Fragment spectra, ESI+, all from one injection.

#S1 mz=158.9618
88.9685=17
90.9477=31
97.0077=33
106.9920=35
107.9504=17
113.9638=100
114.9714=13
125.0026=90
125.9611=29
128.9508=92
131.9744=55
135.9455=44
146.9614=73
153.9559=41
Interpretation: Likely inorganic or metal-containing ion. Estimated probability 0.80. Observed at 1.9 min.

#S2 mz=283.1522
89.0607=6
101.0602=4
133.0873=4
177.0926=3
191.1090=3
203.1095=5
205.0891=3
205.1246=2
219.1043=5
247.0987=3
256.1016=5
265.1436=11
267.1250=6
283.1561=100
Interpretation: By mass alone: 101.0602 C5H9O2+, 89.0607 C4H9O2+. Commonly read as 89.0607 (polyethylene glycol unit), though other structures fit. No confident formula. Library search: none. Observed at 1.9 min.

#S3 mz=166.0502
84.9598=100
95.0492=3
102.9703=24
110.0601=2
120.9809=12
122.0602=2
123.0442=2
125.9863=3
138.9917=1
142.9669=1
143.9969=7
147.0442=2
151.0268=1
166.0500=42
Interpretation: Composition C8H8NO3+; not identified further. May be an in-source fragment. Much of the strong signal is not assigned to this ion. Observed at 1.9 min.

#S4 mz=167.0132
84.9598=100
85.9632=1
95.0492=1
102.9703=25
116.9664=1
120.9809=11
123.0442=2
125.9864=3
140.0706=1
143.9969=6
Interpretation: Likely inorganic or metal-containing ion. Estimated probability 0.80. Observed at 1.9 min.

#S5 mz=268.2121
89.0605=5 C4H9O2+ (C8H21NO3 lost)
103.0754=40 C5H11O2+ (C7H19NO3 lost)
123.0433=7
123.0814=4 C8H11O+ (C4H19NO4 lost)
145.1023=3
147.1035=8
163.0771=5
181.0839=11
205.1249=4
223.1542=11 C10H23O5+ (C2H7N lost)
233.1205=5
251.0956=5
251.1264=10
268.2117=100 C12H30NO5+ precursor
Interpretation: C12H30NO5+; most likely C12H26O5 as [M+NH4]+. No structure assigned. Estimated probability 0.76. Observed at 1.9 min.
Candidates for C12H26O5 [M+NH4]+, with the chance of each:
1-[2-[2-[2-(2-methoxyethoxy)ethoxy]ethoxy]ethoxy]propane, CCCOCCOCCOCCOCCOC (15%)
not listed (85%)

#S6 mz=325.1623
108.8900=1
109.0656=1 C7H9O+
147.0459=1
175.0770=2
193.0884=1
221.0842=1
247.1007=1
278.8061=1
289.1108=1
307.1516=14 C15H24NaO5+ (H2O lost)
308.1585=2
309.1001=1
309.1726=2
325.1619=100 C15H26NaO6+ precursor
Interpretation: Ion formula probably C15H26NaO6+. Estimated probability 0.79. Observed at 1.9 min.

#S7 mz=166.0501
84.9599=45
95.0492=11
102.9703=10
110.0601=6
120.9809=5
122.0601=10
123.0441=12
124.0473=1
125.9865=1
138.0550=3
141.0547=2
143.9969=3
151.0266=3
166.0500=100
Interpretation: Composition C8H8NO3+; not identified further. May be an in-source fragment. Observed at 2.0 min.

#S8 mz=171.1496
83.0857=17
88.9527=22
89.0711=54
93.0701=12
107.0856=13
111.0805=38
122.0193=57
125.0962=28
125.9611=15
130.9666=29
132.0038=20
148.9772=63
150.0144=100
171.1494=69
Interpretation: Ion formula probably C9H19N2O+. The call may need more than this one scan. Much of the strong signal is not assigned to this ion. Observed at 2.0 min.

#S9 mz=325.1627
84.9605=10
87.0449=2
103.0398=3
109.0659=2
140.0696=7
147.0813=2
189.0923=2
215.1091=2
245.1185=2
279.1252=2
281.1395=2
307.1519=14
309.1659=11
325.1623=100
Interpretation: Ion formula probably C15H26NaO6+. Observed at 2.0 min.

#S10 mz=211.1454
86.0966=55 C5H12N+ (C6H7NO2 lost)
95.0492=11 C6H7O+ (C5H12N2O lost)
98.0602=13 C5H8NO+ (C6H11NO lost)
110.0602=17 C6H8NO+ (C5H11NO lost)
122.0601=6 C7H8NO+ (C4H11NO lost)
123.0442=7 C7H7O2+ (C4H12N2 lost)
133.1013=7 C10H13+ (CH6N2O2 lost)
138.0550=7 C7H8NO2+ (C4H11N lost)
138.1279=8 C9H16N+ (C2H3NO2 lost)
155.1544=6 C9H19N2+ (C2O2 lost)
166.0501=58
183.1494=23 C10H19N2O+ (CO lost)
194.0449=45
211.1446=100 C11H19N2O2+ precursor
Interpretation: C11H19N2O2+; most likely C11H18N2O2 as [M+H]+. No structure assigned. Estimated probability 0.77. Observed at 2.0 min.

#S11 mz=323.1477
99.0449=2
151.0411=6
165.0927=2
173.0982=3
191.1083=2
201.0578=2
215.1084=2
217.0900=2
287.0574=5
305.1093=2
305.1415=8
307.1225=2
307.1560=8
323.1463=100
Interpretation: Ion formula probably C15H24NaO6+. The call may need more than this one scan. Observed at 2.1 min.

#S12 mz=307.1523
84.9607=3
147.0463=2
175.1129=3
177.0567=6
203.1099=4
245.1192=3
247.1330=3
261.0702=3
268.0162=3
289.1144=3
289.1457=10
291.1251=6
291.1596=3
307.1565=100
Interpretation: No confident formula. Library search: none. Observed at 2.1 min.

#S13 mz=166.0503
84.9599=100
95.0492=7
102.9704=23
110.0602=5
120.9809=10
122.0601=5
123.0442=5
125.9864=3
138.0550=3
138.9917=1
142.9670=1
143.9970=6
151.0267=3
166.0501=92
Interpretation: Composition C8H8NO3+; not identified further. May be an in-source fragment. Much of the strong signal is not assigned to this ion. Observed at 2.1 min.

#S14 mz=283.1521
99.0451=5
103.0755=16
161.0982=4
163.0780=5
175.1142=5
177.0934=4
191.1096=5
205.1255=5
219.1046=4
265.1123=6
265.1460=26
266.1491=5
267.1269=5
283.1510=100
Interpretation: No confident formula. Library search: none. Observed at 2.1 min.

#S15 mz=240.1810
89.0608=4
103.0755=100 C5H11O2+ (*CCOCCOC)
104.0788=7
133.0862=3
147.1017=18 C7H15O3+ (*CCOCCOCCOC)
148.1069=2
181.0888=2
195.1046=2
196.0632=2
223.1004=4
223.1354=2
223.1541=14 C10H23O5+ (NH3 lost)
224.0557=3
224.1612=2
Interpretation: Likely Tetraglyme, COCCOCCOCCOCCOC (C10H22O5, [M+NH4]+). Class: Organooxygen compounds. Estimated probability 0.87. Observed at 2.1 min.
Candidates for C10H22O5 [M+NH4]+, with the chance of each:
Tetraglyme, COCCOCCOCCOCCOC (87%)
not listed (13%)

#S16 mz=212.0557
95.0368=3
95.0492=21 C6H7O+ (C3H3NO4 lost)
110.0602=34 C6H8NO+ (C3H2O4 lost)
111.0635=3
122.0601=12 C7H8NO+ (C2H2O4 lost)
123.0442=14 C7H7O2+ (C2H3NO3 lost)
138.0551=13 C7H8NO2+ (C2H2O3 lost)
141.0548=3
149.0473=5
151.0266=7
166.0501=100 C8H8NO3+ (CH2O2 lost)
167.0536=11
194.0450=69 C9H8NO4+ (H2O lost)
195.0486=9
Interpretation: Likely DIMBOA, COc1ccc2c(c1)OC(O)C(=O)N2O (C9H9NO5, [M+H]+). Estimated probability 0.79. Observed at 2.1 min.
Candidates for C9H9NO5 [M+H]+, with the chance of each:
DIMBOA, COc1ccc2c(c1)OC(O)C(=O)N2O (79%)
not listed (21%)

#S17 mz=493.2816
98.0965=11 C6H12N+
100.0757=7 C5H10NO+
112.1121=7 C7H14N+
119.0492=11 C8H7O+
120.0574=8 C8H8O+•
155.1180=25 C8H15N2O+
214.1915=6 C11H24N3O+
229.2025=12 C11H25N4O+
251.0703=16 C16H11O3+
265.0858=40 C17H13O3+
266.0891=8
450.2392=6 C26H32N3O4+ (C2H5N lost)
464.2545=9 C27H34N3O4+ (CH3N lost)
493.2811=100 C28H37N4O4+ precursor
Interpretation: [M+H]+ of C28H36N4O4; a weak lead is O=C1C2c3cc(ccc3OC2c2ccc(O)cc2)C2CC(O)=NCCCN1CCCCNCCCN2 or something close to it. Estimated probability 0.52. Observed at 2.1 min.
Candidates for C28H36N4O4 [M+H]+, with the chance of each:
O=C1C2c3cc(ccc3OC2c2ccc(O)cc2)C2CC(O)=NCCCN1CCCCNCCCN2 (35%)
O=C1CC2NCCCNCCCCN(CCCN1)C(=O)C=Cc1ccc(O)c(c1)Oc1ccc2cc1 (12%)
O=C1CC2NCCCNCCCCN(CCCN1)C(=O)C1c3c(cccc32)OC1c1ccc(O)cc1 (11%)
O=C1CC2NCCCCNCCCN(CCCN1)C(=O)C1c3cc2ccc3OC1c1ccc(O)cc1 (6%)
not listed (36%)

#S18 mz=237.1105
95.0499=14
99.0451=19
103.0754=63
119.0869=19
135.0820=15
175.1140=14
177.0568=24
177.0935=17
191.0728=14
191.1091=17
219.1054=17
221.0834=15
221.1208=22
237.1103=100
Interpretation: Composition C11H18NaO4+; not identified further. This ion alone may not settle the call. Observed at 2.1 min.

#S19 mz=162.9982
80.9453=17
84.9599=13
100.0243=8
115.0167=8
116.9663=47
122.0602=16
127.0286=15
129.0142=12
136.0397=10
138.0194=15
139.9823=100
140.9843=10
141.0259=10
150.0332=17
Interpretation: Likely inorganic or metal-containing ion. Estimated probability 0.80. Observed at 2.1 min.

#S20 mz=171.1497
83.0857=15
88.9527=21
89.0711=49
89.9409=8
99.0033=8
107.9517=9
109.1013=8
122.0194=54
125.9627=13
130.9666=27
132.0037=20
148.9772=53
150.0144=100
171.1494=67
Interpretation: Ion formula probably C9H19N2O+. The call may need more than this one scan. Much of the strong signal is not assigned to this ion. Observed at 2.2 min.

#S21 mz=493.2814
98.0965=9 C6H12N+
100.0758=6 C5H10NO+
112.1121=5 C7H14N+
119.0492=10 C8H7O+
120.0574=6 C8H8O+•
155.1180=20 C8H15N2O+
214.1916=6 C11H24N3O+
229.2024=11 C11H25N4O+
251.0703=14 C16H11O3+
265.0858=34 C17H13O3+
266.0891=7
450.2387=5 C26H32N3O4+ (C2H5N lost)
464.2544=9 C27H34N3O4+ (CH3N lost)
493.2811=100 C28H37N4O4+ precursor
Interpretation: [M+H]+ of C28H36N4O4; a weak lead is O=C1C2c3cc(ccc3OC2c2ccc(O)cc2)C2CC(O)=NCCCN1CCCCNCCCN2 or something close to it. Estimated probability 0.52. Observed at 2.2 min.
Candidates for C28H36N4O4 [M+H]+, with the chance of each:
O=C1C2c3cc(ccc3OC2c2ccc(O)cc2)C2CC(O)=NCCCN1CCCCNCCCN2 (35%)
O=C1CC2NCCCNCCCCN(CCCN1)C(=O)C=Cc1ccc(O)c(c1)Oc1ccc2cc1 (12%)
O=C1CC2NCCCNCCCCN(CCCN1)C(=O)C1c3c(cccc32)OC1c1ccc(O)cc1 (11%)
O=C1CC2NCCCCNCCCN(CCCN1)C(=O)C1c3cc2ccc3OC1c1ccc(O)cc1 (6%)
not listed (36%)

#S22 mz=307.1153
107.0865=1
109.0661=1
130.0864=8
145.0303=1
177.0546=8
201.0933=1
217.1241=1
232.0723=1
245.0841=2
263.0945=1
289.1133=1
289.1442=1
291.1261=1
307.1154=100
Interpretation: Ion formula probably C14H20NaO6+. A better scan would help confirm this. Observed at 2.2 min.

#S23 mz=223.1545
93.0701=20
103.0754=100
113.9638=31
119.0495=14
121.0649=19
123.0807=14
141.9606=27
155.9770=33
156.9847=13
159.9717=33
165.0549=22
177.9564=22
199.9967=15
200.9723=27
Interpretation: [M+H]+ of C10H22O5; a weak lead is Tetraglyme, COCCOCCOCCOCCOC or something close to it. Much of the strong signal is not assigned to this ion. Observed at 2.2 min.

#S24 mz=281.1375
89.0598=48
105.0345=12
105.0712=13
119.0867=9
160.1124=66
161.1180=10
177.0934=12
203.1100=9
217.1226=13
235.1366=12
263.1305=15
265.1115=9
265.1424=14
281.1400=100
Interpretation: By mass alone: 160.1124 C11H14N+, 89.0598 C4H9O2+. Commonly read as 89.0598 (polyethylene glycol unit), though other structures fit. No confident formula. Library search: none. Observed at 2.2 min.

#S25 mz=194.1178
93.0699=3 C7H9+ (C4H7NO2 lost)
95.0492=4 C6H7O+ (C5H9NO lost)
107.0491=4 C7H7O+ (C4H9NO lost)
110.0601=7 C6H8NO+ (C5H8O lost)
113.9638=9
131.9745=4
135.0441=55 C8H7O2+ (C3H9N lost)
136.0477=5
149.0473=2
149.0962=3 C10H13O+ (CH3NO lost)
150.0550=9 C8H8NO2+ (C3H8 lost)
166.0500=15
178.0499=15
194.1176=100 C11H16NO2+ precursor
Interpretation: C11H16NO2+; most likely C11H15NO2 as [M+H]+. No structure assigned. Estimated probability 0.71. Observed at 2.2 min.

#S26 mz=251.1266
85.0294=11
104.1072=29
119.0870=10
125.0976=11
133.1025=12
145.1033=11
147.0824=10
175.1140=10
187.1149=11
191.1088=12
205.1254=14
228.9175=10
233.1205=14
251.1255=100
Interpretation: By mass alone: 104.1072 C5H14NO+, 85.0294 C4H5O2+. Commonly read as 104.1072 (choline), though other structures fit. No confident formula. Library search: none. Observed at 2.3 min.

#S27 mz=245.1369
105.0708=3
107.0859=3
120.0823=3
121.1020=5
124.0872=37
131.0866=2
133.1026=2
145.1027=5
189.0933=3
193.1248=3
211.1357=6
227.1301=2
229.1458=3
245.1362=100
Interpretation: Ion formula probably C10H22NaO5+. A better scan would help confirm this. Observed at 2.3 min.

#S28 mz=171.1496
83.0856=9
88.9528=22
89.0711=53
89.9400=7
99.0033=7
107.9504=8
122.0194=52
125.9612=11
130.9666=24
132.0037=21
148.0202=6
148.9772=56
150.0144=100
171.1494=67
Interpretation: Ion formula probably C9H19N2O+. This ion alone may not settle the call. Much of the strong signal is not assigned to this ion. Observed at 2.3 min.

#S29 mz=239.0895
87.0451=1
89.0599=1 C4H9O2+ (C6H7NaO3 lost)
103.0754=20 C5H11O2+ (C5H5NaO3 lost)
107.0867=1
121.1025=1
123.0817=1
133.0874=1
133.1012=1
147.1017=3 C7H15O3+ (C3HNaO2 lost)
175.1139=1
179.1090=1
221.1203=1
223.1541=3
239.0891=100 C10H16NaO5+ precursor
Interpretation: [M+Na]+ of C10H16O5; best candidate, uncertain: Lactone G (AA-DEG), O=C1CCCCC(=O)OCCOCCO1. This ion alone may not settle the call. Estimated probability 0.58. Observed at 2.3 min.

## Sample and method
Source: Zea mays with Bacillus subtilis
Mass spectrometer: Q-Exactive
Preparation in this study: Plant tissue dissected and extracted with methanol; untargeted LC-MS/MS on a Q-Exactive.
Material: corn plant tissue
Extract: methanol
Treatment: Bacillus subtilis inoculation
Study: Corn-Bacillus Interaction V
MassIVE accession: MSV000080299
